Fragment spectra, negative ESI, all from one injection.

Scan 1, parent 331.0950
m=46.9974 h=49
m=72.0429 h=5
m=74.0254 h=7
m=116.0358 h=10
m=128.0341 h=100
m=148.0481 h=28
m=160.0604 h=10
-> Small ions: 116.0358 C4H6NO3-, 74.0254 C2H4NO2-. Retention time: 4.7 min.

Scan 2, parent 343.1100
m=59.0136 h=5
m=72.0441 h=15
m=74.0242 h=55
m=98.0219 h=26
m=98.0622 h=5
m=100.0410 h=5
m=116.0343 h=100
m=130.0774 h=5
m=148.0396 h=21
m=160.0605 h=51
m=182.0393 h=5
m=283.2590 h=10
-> Small ions: 116.0343 C4H6NO3-, 100.0410 C4H6NO2-, 74.0242 C2H4NO2-, 59.0136 C2H3O2-. Retention time: 4.6 min.

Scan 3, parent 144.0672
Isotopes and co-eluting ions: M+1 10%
m=54.0349 h=25 = C3H4N- (C3H6O3 lost)
m=58.0279 h=25
m=100.0733 h=25
m=102.0565 h=100 = C4H8NO2- (C2H2O lost)
-> Likely 4-acetamidobutanoate, CC(=O)NCCCC(=O)O (C6H11NO3, [M-H]-). Likely class: Carboxylic acids and derivatives. Retention time: 4.7 min.
Ranked candidates for C6H11NO3 [M-H]-: 4-acetamidobutanoate, CC(=O)NCCCC(=O)O: 87%; something else: 13%

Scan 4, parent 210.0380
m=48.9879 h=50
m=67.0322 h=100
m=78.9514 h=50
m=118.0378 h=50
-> Ion formula probably C7H9NNaO5-. Another ion of the same compound would help confirm this. Some main peaks are unassigned, so the spectrum may be mixed. The spectrum may be mixed. Retention time: 4.7 min.

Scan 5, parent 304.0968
m=41.9978 h=79 = CNO-
m=46.9954 h=42 = CH3S-
m=61.9862 h=14
m=70.0285 h=42
m=74.0242 h=14 = C2H4NO2-
m=82.9512 h=14
m=84.0477 h=14
m=88.0384 h=28
m=96.0068 h=70
m=99.0526 h=56
m=99.0652 h=14
m=113.0314 h=42
m=114.0165 h=94
m=123.0530 h=14
m=131.0455 h=56 = C4H7N2O3-
m=141.0629 h=70
m=147.0565 h=28 = C8H7N2O-
m=189.0693 h=100 = C7H13N2O2S-
-> The ion is C11H18N3O5S-. A better scan would help confirm this. Retention time: 4.6 min.

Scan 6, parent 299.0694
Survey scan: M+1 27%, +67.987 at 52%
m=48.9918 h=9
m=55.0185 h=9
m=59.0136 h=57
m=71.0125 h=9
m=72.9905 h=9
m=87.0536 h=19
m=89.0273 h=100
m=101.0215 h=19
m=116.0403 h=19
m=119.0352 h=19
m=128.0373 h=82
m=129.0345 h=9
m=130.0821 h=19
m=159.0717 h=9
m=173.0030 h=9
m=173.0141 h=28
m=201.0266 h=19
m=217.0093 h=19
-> Small ions: 59.0136 C2H3O2-, 55.0185 C3H3O-. Retention time: 4.7 min.

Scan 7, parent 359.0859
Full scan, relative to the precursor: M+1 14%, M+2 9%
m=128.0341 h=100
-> Tentative formulas, best first: C12H15N4O9- 0.08. Retention time: 4.7 min.

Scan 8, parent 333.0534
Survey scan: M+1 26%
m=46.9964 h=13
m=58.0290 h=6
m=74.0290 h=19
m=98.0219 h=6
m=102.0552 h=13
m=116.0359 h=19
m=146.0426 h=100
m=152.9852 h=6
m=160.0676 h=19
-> Small ions: 116.0359 C4H6NO3-, 102.0552 C4H8NO2-, 58.0290 C2H4NO-. Retention time: 4.6 min.

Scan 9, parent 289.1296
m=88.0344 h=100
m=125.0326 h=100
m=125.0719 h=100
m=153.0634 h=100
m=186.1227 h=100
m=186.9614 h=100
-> Ion formula probably C14H17N4O3-. Some main peaks are unassigned, so the spectrum may be mixed. The spectrum may be mixed. Retention time: 4.7 min.

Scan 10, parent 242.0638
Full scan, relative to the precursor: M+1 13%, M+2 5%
m=61.9895 h=14
m=74.0242 h=5 = C2H4NO2-
m=128.0357 h=100 = C5H6NO3-
-> Ion formula probably C8H13NNaO6-. Another ion of the same compound would help confirm this. Retention time: 4.7 min.

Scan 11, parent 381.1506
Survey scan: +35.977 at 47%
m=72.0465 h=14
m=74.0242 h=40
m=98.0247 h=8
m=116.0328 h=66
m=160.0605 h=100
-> Small ions: 98.0247 C4H4NO2-, 74.0242 C2H4NO2-, 72.0465 C3H6NO-. Retention time: 4.6 min.

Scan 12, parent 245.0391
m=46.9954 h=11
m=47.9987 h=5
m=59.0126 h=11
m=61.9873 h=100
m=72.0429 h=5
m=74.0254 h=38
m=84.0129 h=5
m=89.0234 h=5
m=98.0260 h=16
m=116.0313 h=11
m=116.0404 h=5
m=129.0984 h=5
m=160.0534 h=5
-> Small ions: 89.0234 C3H5O3-, 74.0254 C2H4NO2-. Retention time: 4.7 min.

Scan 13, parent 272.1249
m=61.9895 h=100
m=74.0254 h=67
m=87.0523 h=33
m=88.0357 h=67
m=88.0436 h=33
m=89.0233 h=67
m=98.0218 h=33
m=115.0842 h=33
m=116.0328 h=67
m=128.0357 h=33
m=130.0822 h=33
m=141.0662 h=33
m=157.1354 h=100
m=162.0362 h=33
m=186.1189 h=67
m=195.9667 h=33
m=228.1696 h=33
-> The ion is C11H18N3O5-. A better scan would help confirm this. The spectrum may be mixed. Retention time: 4.7 min.

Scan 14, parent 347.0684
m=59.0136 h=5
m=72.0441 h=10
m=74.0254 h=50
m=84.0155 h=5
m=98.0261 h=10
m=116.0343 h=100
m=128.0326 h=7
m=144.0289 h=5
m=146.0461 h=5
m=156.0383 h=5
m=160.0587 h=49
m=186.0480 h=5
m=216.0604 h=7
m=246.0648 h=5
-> Small ions: 116.0343 C4H6NO3-, 74.0254 C2H4NO2-. Retention time: 4.6 min.

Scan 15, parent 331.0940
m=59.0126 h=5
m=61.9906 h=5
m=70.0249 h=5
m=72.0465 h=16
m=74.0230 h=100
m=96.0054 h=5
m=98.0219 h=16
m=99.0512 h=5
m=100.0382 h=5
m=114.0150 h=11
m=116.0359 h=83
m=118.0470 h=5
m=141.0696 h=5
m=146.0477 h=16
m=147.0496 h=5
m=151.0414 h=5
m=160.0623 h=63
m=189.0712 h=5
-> Small ions: 116.0359 C4H6NO3-, 72.0465 C3H6NO-. Retention time: 4.6 min.

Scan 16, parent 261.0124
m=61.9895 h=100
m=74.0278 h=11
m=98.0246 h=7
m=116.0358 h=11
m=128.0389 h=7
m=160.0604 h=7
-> Small ions: 98.0246 C4H4NO2-. The spectrum may be mixed. Retention time: 4.7 min.

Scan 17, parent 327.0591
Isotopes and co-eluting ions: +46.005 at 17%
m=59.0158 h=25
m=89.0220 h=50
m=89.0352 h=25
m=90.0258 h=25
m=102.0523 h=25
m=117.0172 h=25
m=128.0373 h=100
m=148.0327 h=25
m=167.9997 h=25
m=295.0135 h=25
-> Tentative formulas, best first: C12H15N4O3S2- 0.26. Retention time: 4.7 min.

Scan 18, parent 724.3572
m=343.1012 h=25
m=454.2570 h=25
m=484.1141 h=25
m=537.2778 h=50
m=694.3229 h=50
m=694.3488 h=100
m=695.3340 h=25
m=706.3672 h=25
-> Tentative formulas, best first: C33H60NO12P2- 0.40. Mass differences fit CH2O to 694.3488. Retention time: 4.7 min.

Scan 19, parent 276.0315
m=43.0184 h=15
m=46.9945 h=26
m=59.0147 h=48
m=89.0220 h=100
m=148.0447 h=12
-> Small ions: 59.0147 C2H3O2-, 43.0184 C2H3O-. Retention time: 4.8 min.

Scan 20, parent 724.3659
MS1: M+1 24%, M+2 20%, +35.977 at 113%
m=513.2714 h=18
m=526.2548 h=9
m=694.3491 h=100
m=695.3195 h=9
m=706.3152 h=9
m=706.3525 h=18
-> Tentative formulas, best first: C40H55NO9P- 0.25. Mass differences fit H2O to 706.3525. Retention time: 4.7 min.

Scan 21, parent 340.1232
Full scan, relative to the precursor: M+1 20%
m=59.0125 h=18
m=71.0137 h=14 = C3H3O2-
m=74.0242 h=5 = C2H4NO2-
m=89.0233 h=21 = C3H5O3-
m=116.0388 h=5
m=119.0352 h=5 = C4H7O4-
m=128.0357 h=100 = C5H6NO3-
m=148.0686 h=5
m=160.0604 h=10 = C6H10NO4-
-> C12H22NO10-; most likely C12H23NO10 as [M-H]-. No structure assigned. Retention time: 4.7 min.
Ranked candidates for C12H23NO10 [M-H]-: Trehalosamine, NC1C(OC2OC(CO)C(O)C(O)C2O)OC(CO)C(O)C1O: 6%; NC(C=O)C(OC1OC(CO)C(O)C(O)C1O)C(O)C(O)CO: 5%; something else: 89%

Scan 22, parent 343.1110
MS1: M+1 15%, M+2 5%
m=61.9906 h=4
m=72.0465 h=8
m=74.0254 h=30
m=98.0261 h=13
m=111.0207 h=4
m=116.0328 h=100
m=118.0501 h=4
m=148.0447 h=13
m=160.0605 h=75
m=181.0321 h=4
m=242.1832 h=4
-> Small ions: 74.0254 C2H4NO2-, 72.0465 C3H6NO-. Retention time: 4.6 min.

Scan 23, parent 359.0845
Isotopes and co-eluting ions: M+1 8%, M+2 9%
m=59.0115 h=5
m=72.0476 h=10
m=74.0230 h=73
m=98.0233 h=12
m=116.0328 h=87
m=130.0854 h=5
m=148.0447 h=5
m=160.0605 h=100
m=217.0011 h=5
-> Tentative formulas, best first: C12H15N4O9- 0.55. The first would be C12H16N4O9 as [M-H]-. Retention time: 4.6 min.

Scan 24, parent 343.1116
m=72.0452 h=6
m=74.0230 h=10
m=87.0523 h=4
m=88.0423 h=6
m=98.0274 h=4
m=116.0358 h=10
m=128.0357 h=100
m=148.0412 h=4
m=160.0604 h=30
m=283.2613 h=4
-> Small ions: 128.0357 C5H6NO3-, 116.0358 C4H6NO3-, 72.0452 C3H6NO-. Retention time: 4.7 min.

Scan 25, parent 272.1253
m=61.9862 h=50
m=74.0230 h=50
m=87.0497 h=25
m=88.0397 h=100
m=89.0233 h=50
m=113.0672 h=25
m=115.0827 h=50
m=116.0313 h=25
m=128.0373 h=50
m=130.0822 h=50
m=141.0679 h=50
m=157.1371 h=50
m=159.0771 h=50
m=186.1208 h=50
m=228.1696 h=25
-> The ion is C11H18N3O5-. A better scan would help confirm this. Retention time: 4.7 min.

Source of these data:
Source: Homo sapiens
Mass spectrometer: ABI Sciex 6600 TripleTOF
Genotype: circLARP2 knockout
Strain: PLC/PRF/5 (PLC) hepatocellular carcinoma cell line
Material: Cultured cells
Run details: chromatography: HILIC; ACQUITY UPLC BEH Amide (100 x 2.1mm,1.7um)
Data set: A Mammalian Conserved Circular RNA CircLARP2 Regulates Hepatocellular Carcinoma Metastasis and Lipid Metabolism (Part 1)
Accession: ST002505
